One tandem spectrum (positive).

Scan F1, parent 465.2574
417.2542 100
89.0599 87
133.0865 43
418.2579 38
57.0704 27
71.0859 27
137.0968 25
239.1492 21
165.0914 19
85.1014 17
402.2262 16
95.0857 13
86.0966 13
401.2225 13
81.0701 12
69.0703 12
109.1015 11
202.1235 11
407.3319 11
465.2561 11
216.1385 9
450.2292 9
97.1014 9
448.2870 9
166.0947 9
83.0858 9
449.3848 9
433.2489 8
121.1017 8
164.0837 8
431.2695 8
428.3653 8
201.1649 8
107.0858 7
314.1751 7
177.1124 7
Precursor loses CH4S to 417.2542. Low-mass fragments fit 165.0914 C10H13O2+, 137.0968 C9H13O+, 133.0865 C6H13O3+, 121.1017 C9H13+, 109.1015 C8H13+, 107.0858 C8H11+, 97.1014 C7H13+, 95.0857 C7H11+, 89.0599 C4H9O2+, 86.0966 C5H12N+, 85.1014 C6H13+, 83.0858 C6H11+, 81.0701 C6H9+, 71.0859 C5H11+, 69.0703 C5H9+, 57.0704 C4H9+. Commonly read as 133.0865 (polyethylene glycol unit), 89.0599 (polyethylene glycol unit), though other structures fit. Retention time: 5.8 min.

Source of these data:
Species: Mus musculus
MS platform: Q-Exactive
Study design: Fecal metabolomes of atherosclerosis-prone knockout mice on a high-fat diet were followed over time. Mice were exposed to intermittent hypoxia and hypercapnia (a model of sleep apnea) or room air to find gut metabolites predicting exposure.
Material: feces
Title: assorted dataset
Keywords: hypoxia atherosclerosis sleep apnea
MassIVE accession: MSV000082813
